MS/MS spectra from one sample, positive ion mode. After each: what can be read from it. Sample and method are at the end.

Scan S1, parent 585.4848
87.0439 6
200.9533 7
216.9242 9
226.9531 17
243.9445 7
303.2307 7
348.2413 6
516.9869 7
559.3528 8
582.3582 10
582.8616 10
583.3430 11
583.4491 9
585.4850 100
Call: Ion formula probably C36H66NaO4+. This scan alone may not settle the call. Retention time: 10.1 min.

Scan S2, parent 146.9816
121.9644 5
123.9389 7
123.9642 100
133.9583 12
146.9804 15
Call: Reads as inorganic or metal-containing ion. Retention time: 10.1 min.

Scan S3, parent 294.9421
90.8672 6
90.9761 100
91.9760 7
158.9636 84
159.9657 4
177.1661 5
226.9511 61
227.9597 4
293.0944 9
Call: Reads as salt cluster ion (C4O4F6Na3+). Retention time: 10.1 min.

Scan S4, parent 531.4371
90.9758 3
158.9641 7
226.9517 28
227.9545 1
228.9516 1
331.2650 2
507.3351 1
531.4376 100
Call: Ion formula probably C32H60NaO4+. This ion alone may not settle the call. Retention time: 10.1 min.

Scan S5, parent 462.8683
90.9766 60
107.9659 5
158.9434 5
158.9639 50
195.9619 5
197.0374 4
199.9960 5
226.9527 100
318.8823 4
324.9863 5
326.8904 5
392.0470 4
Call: Reads as inorganic or metal-containing ion. Retention time: 10.1 min.

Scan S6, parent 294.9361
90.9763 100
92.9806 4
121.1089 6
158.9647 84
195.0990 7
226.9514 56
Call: Reads as inorganic or metal-containing ion. Retention time: 10.1 min.

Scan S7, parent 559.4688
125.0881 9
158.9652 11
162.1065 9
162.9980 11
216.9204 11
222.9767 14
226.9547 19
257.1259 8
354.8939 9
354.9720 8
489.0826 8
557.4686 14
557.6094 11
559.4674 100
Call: Ion formula probably C36H63O4+. This scan alone may not settle the call. Retention time: 10.2 min.

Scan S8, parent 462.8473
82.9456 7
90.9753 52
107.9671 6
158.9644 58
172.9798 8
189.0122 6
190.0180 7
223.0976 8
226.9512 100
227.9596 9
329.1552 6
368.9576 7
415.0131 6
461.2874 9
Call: Reads as inorganic or metal-containing ion. This scan alone may not settle the call. Retention time: 10.2 min.

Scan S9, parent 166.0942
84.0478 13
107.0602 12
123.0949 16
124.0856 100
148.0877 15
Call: Ion formula probably C10H13O2+. What was isolated is the M+1 isotope of that ion. Retention time: 10.2 min.

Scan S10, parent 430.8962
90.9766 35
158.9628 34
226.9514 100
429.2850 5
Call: Reads as inorganic or metal-containing ion. Retention time: 10.3 min.

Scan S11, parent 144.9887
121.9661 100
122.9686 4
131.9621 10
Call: Reads as inorganic or metal-containing ion. Retention time: 10.3 min.

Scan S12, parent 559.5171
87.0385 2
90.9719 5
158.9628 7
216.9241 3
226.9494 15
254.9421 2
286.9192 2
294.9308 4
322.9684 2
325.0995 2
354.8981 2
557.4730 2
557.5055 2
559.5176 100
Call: Ion formula probably C34H68N2NaO2+. This ion alone may not settle the call. Retention time: 10.3 min.

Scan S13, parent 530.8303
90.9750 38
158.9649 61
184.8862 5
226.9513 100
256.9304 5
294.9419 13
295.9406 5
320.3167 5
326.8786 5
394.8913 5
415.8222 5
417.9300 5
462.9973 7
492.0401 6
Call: Reads as inorganic or metal-containing ion. Retention time: 10.3 min.

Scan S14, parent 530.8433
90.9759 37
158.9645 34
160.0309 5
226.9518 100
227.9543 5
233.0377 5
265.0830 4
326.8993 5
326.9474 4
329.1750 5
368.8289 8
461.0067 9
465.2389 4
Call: Reads as salt cluster ion (C5H9O12Cl2Na7K+). Retention time: 10.3 min.

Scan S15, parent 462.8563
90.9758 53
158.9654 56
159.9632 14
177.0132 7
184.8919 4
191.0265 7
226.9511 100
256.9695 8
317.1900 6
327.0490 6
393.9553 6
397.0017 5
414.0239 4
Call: Reads as inorganic or metal-containing ion. Retention time: 10.3 min.

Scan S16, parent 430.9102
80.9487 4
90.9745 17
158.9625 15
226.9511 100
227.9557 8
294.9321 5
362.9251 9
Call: Reads as inorganic or metal-containing ion. Retention time: 10.4 min.

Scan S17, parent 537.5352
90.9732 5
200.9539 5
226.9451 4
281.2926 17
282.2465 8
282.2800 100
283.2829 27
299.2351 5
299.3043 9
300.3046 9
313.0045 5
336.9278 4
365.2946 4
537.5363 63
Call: Ion C34H69N2O2+, likely [M+H]+ of C34H68N2O2; structure open. This scan alone may not settle the call. Retention time: 10.4 min.
Chance of each structure for C34H68N2O2 [M+H]+: N-[2-(hexadecanoylamino)ethyl]hexadecanamide, CCCCCCCCCCCCCCCC(=O)NCCNC(=O)CCCCCCCCCCCCCCC (0.31) | 2-hexyl-N-[2-(2-hexyldecanoylamino)ethyl]decanamide, CCCCCCCCC(CCCCCC)C(=O)NCCNC(=O)C(CCCCCC)CCCCCCCC (0.04) | other (0.65)
Assigned peaks: 281.2926: C18H37N2+ | 282.2800: C18H36NO+ | 299.3043: C18H39N2O+ | 537.5363: C34H69N2O2+ precursor

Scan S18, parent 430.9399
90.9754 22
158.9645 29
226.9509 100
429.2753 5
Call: Reads as inorganic or metal-containing ion. Retention time: 10.4 min.

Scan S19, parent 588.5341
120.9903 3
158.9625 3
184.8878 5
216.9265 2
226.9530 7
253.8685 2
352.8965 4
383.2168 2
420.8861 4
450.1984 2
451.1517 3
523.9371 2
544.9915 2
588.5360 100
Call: Ion formula probably C38H70NO3+. This scan alone may not settle the call. Retention time: 10.5 min.

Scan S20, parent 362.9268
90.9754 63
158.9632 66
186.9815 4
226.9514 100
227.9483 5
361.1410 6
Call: Reads as inorganic or metal-containing ion. Retention time: 10.5 min.

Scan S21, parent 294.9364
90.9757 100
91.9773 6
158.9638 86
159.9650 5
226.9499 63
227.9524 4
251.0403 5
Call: Reads as inorganic or metal-containing ion. Retention time: 10.5 min.

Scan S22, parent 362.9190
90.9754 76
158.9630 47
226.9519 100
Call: Reads as inorganic or metal-containing ion. Retention time: 10.5 min.

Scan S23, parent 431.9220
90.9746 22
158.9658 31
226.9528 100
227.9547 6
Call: Reads as inorganic or metal-containing ion. Retention time: 10.5 min.

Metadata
Organism or sample type: Homo sapiens
MS platform: impact
Sample: material: feces; extract: ethanol-water (9:1); time: day 0; clinical group: healthy; method: C18 reverse phase, ESI positive, Maxis Impact HD
Project: Malawi Legume Study
MassIVE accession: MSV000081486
